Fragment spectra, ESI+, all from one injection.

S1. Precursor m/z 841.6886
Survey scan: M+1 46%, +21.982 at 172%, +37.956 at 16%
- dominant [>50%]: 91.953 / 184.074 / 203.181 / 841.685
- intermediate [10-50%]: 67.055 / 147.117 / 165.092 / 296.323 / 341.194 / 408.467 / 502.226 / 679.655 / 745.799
Small ions: 147.117 C11H15+, 67.055 C5H7+. Formula: undetermined. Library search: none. Retention 1046 s. Collision energy 27.5.

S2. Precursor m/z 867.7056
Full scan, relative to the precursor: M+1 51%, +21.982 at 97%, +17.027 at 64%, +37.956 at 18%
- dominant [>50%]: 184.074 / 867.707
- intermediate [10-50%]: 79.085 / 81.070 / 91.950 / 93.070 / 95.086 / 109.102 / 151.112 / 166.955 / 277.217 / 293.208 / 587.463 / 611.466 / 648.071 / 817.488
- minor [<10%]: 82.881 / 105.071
Small ions: 109.102 C8H13+, 105.071 C8H9+, 95.086 C7H11+, 93.070 C7H9+, 81.070 C6H9+. Formula: undetermined. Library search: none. Retention 1042 s. Collision energy 27.5.

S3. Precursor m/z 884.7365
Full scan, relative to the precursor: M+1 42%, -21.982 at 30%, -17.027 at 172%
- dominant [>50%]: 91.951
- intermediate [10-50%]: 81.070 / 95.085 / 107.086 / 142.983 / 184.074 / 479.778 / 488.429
Small ions: 107.086 C8H11+, 95.085 C7H11+, 81.070 C6H9+. Formula: undetermined. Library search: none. Retention 1040 s. Collision energy 27.5.

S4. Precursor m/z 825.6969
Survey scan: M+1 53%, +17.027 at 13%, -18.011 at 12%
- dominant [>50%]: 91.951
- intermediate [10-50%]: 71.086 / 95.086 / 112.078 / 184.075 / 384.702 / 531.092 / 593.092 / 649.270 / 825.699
Small ions: 95.086 C7H11+, 71.086 C5H11+. Formula: undetermined. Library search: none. Retention 1036 s. Collision energy 27.5.

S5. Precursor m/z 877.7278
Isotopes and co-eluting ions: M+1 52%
- dominant [>50%]: 91.951
- intermediate [10-50%]: 67.055 [C5H7+] / 81.070 [C6H9+] / 93.070 [C7H9+] / 95.086 [C7H11+] / 97.102 [C7H13+] / 109.102 [C8H13+] / 121.102 [C9H13+] / 147.117 [C11H15+] / 241.196 [C18H25+] / 259.208 [C18H27O+] / 276.949 / 368.748
Tentative composition C57H97O6+. Estimated probability 0.55. Retention 1037 s. Collision energy 27.5.

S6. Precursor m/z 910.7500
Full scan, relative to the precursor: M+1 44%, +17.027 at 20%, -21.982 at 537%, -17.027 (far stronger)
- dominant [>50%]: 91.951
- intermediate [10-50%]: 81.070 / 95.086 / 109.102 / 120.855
Tentative composition C55H101NNaO7+. Another ion of the same compound would help confirm this. Much of the strong signal is not assigned to this ion. Retention 1053 s. Collision energy 27.5.

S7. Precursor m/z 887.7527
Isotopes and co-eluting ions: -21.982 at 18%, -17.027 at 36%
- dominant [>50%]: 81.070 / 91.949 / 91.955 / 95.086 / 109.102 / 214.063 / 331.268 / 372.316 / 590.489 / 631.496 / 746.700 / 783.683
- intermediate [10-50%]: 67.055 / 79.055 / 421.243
Tentative composition C55H100NO7+. What was isolated is the M+1 isotope of that ion. Estimated probability 0.78. Retention 1065 s. Collision energy 27.5.

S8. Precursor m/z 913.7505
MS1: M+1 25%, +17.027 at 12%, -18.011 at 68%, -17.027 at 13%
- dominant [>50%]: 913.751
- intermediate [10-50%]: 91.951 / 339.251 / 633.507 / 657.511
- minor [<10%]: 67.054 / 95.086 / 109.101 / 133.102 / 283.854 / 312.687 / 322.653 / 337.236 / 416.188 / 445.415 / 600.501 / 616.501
Small ions: 133.102 C10H13+, 95.086 C7H11+, 67.054 C5H7+. Formula: undetermined. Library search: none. Retention 1042 s. Collision energy 27.5.

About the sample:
Organism: Mus musculus
Acquired on: Thermo Q Exactive Orbitrap
Treatment: vehicle
Medium: control diet
Material: blood plasma
Run details: chromatography: Reversed phase; Thermo Acclaim C30 (150 x 2.1mm,3um); sample source: Plasma; diet: ctrl
Project: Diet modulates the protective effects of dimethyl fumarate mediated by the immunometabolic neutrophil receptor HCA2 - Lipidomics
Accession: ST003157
